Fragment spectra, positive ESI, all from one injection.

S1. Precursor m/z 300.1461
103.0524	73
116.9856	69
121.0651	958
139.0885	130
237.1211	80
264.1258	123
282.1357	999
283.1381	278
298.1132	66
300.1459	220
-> Tentative composition C14H22NO6+. A better scan would help confirm this. Confidence 0.89. It comes off at 0.8 min.
Assigned peaks: 300.1459: C14H22NO6+ precursor; 282.1357: C14H20NO5+ (loss of H2O); 121.0651: C8H9O+

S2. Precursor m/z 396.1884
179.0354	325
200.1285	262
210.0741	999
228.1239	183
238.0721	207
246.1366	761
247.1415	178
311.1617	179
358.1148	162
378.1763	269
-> Mass differences fit H2O to 378.1763. It comes off at 0.8 min.

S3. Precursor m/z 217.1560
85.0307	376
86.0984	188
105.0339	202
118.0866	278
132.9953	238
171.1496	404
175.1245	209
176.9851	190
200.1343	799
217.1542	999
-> Ion formula C10H21N2O3+; adduct and structure open. A better scan would help confirm this. Some main peaks are unassigned, so the spectrum may be mixed. It comes off at 0.8 min.

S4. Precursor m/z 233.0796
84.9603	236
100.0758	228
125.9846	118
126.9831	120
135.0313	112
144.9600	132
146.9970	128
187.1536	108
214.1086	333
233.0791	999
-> Tentative composition C11H14NaO4+. This ion alone may not settle the call. Some main peaks are unassigned, so the spectrum may be mixed. It comes off at 0.8 min.

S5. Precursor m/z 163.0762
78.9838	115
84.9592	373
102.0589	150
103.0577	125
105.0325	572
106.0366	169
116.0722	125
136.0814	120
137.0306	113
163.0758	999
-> Ion formula C10H11O2+; adduct and structure open. A better scan would help confirm this. It comes off at 0.8 min.

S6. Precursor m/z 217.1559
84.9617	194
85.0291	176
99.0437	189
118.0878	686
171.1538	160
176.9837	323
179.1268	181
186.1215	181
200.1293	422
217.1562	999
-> Ion formula C10H21N2O3+; adduct and structure open. A better scan would help confirm this. Some main peaks are unassigned, so the spectrum may be mixed. It comes off at 0.8 min.

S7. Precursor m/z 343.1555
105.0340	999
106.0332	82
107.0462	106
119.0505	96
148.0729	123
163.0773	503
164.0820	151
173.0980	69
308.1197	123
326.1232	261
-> Likely Di(propylene glycol) dibenzoate, CC(COCC(C)OC(=O)c1ccccc1)OC(=O)c1ccccc1 or a close isomer (C20H22O5, [M+H]+). It comes off at 0.8 min.

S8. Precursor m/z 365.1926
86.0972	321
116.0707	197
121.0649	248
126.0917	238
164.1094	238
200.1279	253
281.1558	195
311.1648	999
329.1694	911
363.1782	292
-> Tentative composition C15H29N2O8+. A better scan would help confirm this. It comes off at 0.8 min.

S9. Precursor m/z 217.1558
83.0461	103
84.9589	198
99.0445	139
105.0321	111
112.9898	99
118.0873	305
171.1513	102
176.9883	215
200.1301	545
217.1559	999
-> Ion formula C10H21N2O3+; adduct and structure open. A better scan would help confirm this. It comes off at 0.8 min.

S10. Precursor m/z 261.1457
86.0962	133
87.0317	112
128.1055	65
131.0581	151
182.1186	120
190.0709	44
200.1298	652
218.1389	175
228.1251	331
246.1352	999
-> C11H21N2O5+; most likely C11H20N2O5 as [M+H]+. No structure assigned. It comes off at 0.8 min.

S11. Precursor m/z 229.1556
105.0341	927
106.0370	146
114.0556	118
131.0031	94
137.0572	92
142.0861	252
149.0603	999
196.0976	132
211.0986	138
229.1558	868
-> Tentative composition C11H21N2O3+. A better scan would help confirm this. It comes off at 0.8 min.

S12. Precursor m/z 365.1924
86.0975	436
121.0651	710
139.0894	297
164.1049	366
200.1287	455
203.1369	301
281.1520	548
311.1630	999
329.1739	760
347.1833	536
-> Tentative composition C15H29N2O8+. A better scan would help confirm this. It comes off at 0.8 min.

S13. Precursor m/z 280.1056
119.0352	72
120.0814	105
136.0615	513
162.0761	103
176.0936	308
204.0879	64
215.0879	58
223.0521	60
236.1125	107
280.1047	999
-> Tentative composition C11H14N5O4+. Confidence 0.67. It comes off at 0.8 min.
Assigned peaks: 280.1047: C11H14N5O4+ precursor; 204.0879: C9H10N5O+ (loss of C2H4O3); 176.0936: C8H10N5+; 120.0814: C8H10N+; 119.0352: C5H3N4+
Structure candidates for C11H13N5O4 [M+H]+, most likely first: decoyinine, C=C1OC(CO)(n2cnc3c(N)ncnc32)C(O)C1O 0.09; CC(Nc1[nH]cnc2ncnc1-2)C1OC1(CO)C(=O)O (in silico) 0.04; Nc1ncnc2c1ncn2C12COCC(O1)C(O)C2O 0.03; other 0.84

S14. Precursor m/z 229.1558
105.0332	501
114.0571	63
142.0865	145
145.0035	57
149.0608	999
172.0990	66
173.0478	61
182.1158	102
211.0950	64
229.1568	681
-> Tentative composition C11H21N2O3+. A better scan would help confirm this. It comes off at 0.8 min.

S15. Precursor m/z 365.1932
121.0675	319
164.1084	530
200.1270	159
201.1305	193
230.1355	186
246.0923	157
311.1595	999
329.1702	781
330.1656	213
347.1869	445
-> Tentative composition C15H29N2O8+. A better scan would help confirm this. It comes off at 0.8 min.

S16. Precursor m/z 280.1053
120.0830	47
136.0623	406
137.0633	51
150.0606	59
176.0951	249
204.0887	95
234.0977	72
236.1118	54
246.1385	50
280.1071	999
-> No confident match or formula. It comes off at 0.8 min.

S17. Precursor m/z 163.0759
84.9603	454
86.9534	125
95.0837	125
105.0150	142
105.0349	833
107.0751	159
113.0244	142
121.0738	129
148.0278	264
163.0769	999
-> Tentative composition C10H11O2+. Possibly formed in the source. It comes off at 0.8 min.

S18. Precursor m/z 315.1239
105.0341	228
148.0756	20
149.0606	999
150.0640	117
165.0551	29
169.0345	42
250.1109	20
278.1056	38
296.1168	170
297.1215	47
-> C18H19O5+; most likely C18H18O5 as [M+H]+. No structure assigned. A better scan would help confirm this. Confidence 0.81. It comes off at 0.9 min.
Assigned peaks: 149.0606: C9H9O2+; 105.0341: C7H5O+
Structure candidates for C18H18O5 [M+H]+, most likely first: Diethylene glycol dibenzoate, O=C(OCCOCCOC(=O)c1ccccc1)c1ccccc1 0.35; other 0.65

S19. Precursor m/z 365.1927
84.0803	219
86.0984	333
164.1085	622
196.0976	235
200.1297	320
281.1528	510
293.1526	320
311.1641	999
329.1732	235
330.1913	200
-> Tentative composition C15H29N2O8+. A better scan would help confirm this. It comes off at 0.9 min.

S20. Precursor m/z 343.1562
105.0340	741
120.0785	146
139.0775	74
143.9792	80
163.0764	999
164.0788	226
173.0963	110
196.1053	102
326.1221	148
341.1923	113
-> Likely Di(propylene glycol) dibenzoate, CC(COCC(C)OC(=O)c1ccccc1)OC(=O)c1ccccc1 or a close isomer (C20H22O5, [M+H]+). Confidence 0.73. It comes off at 0.9 min.
Assigned peaks: 173.0963: C12H13O+; 163.0764: C10H11O2+; 105.0340: C7H5O+
Structure candidates for C20H22O5 [M+H]+, most likely first: Di(propylene glycol) dibenzoate, CC(COCC(C)OC(=O)c1ccccc1)OC(=O)c1ccccc1 0.32; 2-(2-benzoyloxypropoxy)propyl benzoate, CC(COC(=O)c1ccccc1)OCC(C)OC(=O)c1ccccc1 0.24; 3-(3-benzoyloxypropoxy)propyl benzoate, O=C(OCCCOCCCOC(=O)c1ccccc1)c1ccccc1 0.09; other 0.35

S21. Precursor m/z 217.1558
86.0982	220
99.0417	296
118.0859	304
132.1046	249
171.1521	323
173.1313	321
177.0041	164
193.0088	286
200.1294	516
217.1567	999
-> Tentative composition C10H21N2O3+. Some main peaks are unassigned, so the spectrum may be mixed. It comes off at 0.9 min.

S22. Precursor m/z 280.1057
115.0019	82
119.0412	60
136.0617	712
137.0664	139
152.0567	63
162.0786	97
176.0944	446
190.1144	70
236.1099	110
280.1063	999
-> Ion formula C11H14N5O4+; adduct and structure open. A better scan would help confirm this. Confidence 0.95. It comes off at 0.9 min.
Assigned peaks: 280.1063: C11H14N5O4+ precursor; 176.0944: C8H10N5+; 162.0786: C7H8N5+; 152.0567: C5H6N5O+
Structure candidates for C11H13N5O4 [M+H]+, most likely first: decoyinine, C=C1OC(CO)(n2cnc3c(N)ncnc32)C(O)C1O 0.21; Nc1ncnc2c1ncn2C12COCC(O1)C(O)C2O 0.05; CC(Nc1[nH]cnc2ncnc1-2)C1OC1(CO)C(=O)O (in silico) 0.03; other 0.71

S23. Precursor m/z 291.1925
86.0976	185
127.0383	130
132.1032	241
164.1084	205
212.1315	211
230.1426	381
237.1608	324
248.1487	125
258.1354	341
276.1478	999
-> Ion formula C13H27N2O5+; adduct and structure open. A better scan would help confirm this. Some main peaks are unassigned, so the spectrum may be mixed. It comes off at 0.9 min.

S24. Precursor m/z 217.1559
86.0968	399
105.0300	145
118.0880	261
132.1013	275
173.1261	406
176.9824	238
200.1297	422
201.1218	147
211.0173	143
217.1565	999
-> Tentative composition C10H21N2O3+. It comes off at 0.9 min.

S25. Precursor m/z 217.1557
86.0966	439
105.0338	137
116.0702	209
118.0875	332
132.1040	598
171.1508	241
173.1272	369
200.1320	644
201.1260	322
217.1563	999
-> Tentative composition C10H21N2O3+. It comes off at 0.9 min.

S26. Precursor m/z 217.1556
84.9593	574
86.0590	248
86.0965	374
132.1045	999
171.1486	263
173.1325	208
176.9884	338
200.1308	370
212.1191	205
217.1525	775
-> Fragments with one fitting formula: 173.1325 C13H17+, 86.0965 C5H12N+. It comes off at 0.9 min.

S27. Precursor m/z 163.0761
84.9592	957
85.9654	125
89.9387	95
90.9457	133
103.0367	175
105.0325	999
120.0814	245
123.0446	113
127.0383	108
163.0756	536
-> Fragments with one fitting formula: 123.0446 C7H7O2+. It comes off at 0.9 min.

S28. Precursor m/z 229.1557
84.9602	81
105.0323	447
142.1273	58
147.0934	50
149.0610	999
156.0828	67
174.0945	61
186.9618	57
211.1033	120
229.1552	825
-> Tentative composition C11H21N2O3+. A better scan would help confirm this. It comes off at 0.9 min.

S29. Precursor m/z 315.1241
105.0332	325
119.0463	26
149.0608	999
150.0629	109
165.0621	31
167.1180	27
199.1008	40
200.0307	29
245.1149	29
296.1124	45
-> C18H19O5+; most likely C18H18O5 as [M+H]+. No structure assigned. A better scan would help confirm this. Confidence 0.81. It comes off at 1.0 min.
Assigned peaks: 149.0608: C9H9O2+; 105.0332: C7H5O+
Structure candidates for C18H18O5 [M+H]+, most likely first: Diethylene glycol dibenzoate, O=C(OCCOCCOC(=O)c1ccccc1)c1ccccc1 0.35; other 0.65

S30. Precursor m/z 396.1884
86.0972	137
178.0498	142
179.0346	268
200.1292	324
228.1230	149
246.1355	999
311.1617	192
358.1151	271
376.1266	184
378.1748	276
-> Fragments with one fitting formula: 86.0972 C5H12N+. It comes off at 1.0 min.

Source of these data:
Sample origin: Homo sapiens
Mass spectrometer: maXis
Preparation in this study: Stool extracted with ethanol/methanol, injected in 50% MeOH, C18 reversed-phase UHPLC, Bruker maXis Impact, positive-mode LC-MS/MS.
Material: stool
Recent antibiotic use: <1 month
Extract: ethanol extraction
Dataset: CMI - UVA Fecal Metabolomics 10.11.2018
Tags: CMI, GNPS, Fecal, Metabolomics
